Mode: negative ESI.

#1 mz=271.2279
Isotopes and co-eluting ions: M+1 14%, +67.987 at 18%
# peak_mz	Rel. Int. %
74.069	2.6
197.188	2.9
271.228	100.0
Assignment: Best ion formula, uncertain: C16H31O3-. A better scan would help confirm this. It comes off at 40.7 min. Energy setting: 21.5.

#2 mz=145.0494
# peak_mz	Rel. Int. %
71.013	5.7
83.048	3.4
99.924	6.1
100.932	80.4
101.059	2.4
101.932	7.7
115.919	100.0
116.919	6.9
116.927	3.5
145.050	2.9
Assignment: Reads as inorganic or metal-containing ion. (p = 0.80) The spectrum may be mixed. It comes off at 40.7 min. Energy setting: 21.5.

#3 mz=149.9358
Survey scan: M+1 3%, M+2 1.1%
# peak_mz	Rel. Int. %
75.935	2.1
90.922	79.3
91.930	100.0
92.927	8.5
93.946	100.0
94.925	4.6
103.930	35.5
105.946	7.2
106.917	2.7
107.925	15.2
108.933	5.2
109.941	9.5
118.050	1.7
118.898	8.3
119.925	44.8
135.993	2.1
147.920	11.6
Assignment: Reads as inorganic or metal-containing ion. (p = 0.80). It comes off at 40.7 min. Energy setting: 21.5.

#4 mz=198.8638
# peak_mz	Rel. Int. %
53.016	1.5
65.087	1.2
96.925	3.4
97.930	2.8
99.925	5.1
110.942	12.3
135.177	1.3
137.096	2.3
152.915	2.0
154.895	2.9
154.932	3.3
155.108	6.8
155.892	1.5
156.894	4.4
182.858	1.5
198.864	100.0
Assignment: Reads as inorganic or metal-containing ion. (p = 0.80). It comes off at 40.6 min. Energy setting: 21.5.

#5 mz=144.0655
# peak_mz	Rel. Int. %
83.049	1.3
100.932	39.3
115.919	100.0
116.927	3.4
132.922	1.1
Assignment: Reads as inorganic or metal-containing ion. (p = 0.80). It comes off at 40.7 min. Energy setting: 21.5.

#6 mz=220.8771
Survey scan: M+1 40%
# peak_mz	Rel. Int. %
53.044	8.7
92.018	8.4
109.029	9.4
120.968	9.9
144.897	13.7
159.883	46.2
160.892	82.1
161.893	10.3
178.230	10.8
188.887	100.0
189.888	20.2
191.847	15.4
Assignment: Reads as inorganic or metal-containing ion. (p = 0.80). It comes off at 40.6 min. Energy setting: 21.5.

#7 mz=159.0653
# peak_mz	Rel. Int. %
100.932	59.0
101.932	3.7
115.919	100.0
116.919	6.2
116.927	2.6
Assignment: Reads as inorganic or metal-containing ion. (p = 0.80) The spectrum may be mixed. It comes off at 40.6 min. Energy setting: 21.5.

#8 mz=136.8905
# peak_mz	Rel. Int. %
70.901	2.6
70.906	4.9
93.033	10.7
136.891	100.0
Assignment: Reads as inorganic or metal-containing ion. A better scan would help confirm this. (p = 0.78). It comes off at 40.7 min. Energy setting: 21.5.

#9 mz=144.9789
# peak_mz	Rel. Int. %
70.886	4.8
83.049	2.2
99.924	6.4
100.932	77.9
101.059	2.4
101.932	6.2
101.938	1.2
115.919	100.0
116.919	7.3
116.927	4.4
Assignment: Reads as inorganic or metal-containing ion. (p = 0.80) The spectrum may be mixed. It comes off at 40.6 min. Energy setting: 21.5.

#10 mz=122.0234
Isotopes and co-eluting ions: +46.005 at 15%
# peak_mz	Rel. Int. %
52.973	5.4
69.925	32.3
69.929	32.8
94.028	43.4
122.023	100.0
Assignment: Reads as inorganic or metal-containing ion. (p = 0.80). It comes off at 40.7 min. Energy setting: 21.5.

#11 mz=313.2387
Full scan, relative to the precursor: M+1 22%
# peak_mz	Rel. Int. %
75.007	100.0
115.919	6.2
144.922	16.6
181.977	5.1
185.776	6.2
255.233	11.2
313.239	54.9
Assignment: Likely formula C18H34O4 ([M-H]-, ion C18H33O4-). Some main peaks are unassigned, so the spectrum may be mixed. It comes off at 40.6 min. Energy setting: 21.5.

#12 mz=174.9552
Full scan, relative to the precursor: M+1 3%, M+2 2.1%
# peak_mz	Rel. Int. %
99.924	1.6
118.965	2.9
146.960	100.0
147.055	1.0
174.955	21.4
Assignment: Reads as inorganic or metal-containing ion. (p = 0.80). It comes off at 40.6 min. Energy setting: 21.5.

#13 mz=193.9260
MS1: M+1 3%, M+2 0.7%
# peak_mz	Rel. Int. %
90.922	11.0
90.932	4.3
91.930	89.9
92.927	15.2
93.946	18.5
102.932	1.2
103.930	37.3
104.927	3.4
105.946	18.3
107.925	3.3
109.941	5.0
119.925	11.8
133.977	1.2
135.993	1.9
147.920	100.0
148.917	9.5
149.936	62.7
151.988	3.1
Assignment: Reads as inorganic or metal-containing ion. (p = 0.80). It comes off at 40.6 min. Energy setting: 21.5.

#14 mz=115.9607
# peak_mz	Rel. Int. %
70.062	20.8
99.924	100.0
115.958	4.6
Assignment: Reads as inorganic or metal-containing ion. (p = 0.80) The spectrum may be mixed. It comes off at 40.6 min. Energy setting: 21.5.

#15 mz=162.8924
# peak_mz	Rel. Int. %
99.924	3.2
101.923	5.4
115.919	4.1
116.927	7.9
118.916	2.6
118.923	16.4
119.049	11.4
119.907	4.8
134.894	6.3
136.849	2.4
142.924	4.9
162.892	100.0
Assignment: Reads as inorganic or metal-containing ion. (p = 0.80) The spectrum may be mixed. It comes off at 40.6 min. Energy setting: 21.5.

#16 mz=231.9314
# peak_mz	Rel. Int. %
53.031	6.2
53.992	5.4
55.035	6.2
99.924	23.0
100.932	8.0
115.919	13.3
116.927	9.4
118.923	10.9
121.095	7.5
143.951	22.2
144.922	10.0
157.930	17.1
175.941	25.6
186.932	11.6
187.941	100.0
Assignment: Reads as inorganic or metal-containing ion. (p = 0.80) The spectrum may be mixed. It comes off at 40.6 min. Energy setting: 21.5.

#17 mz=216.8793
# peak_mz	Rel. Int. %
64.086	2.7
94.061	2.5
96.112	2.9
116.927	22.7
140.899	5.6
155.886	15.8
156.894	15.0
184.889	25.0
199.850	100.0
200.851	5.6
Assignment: Reads as inorganic or metal-containing ion. (p = 0.80) The spectrum may be mixed. It comes off at 40.7 min. Energy setting: 21.5.

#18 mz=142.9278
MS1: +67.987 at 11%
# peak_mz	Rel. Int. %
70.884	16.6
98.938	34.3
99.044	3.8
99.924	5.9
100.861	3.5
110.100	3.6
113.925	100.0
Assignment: Reads as inorganic or metal-containing ion. (p = 0.80). It comes off at 40.6 min. Energy setting: 21.5.

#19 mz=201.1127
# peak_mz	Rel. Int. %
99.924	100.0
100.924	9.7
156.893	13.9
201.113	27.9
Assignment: Reads as inorganic or metal-containing ion. (p = 0.80) The spectrum may be mixed. It comes off at 40.7 min. Energy setting: 21.5.

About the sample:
Sample origin: Solanum lycopersicum
MS platform: Thermo Q Exactive Plus Orbitrap
Extract: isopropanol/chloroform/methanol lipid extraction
Treatment: control (no waterlogging)
Material: roots
Strain: Moneymaker
Method: C30 reversed phase, negative mode
Dataset: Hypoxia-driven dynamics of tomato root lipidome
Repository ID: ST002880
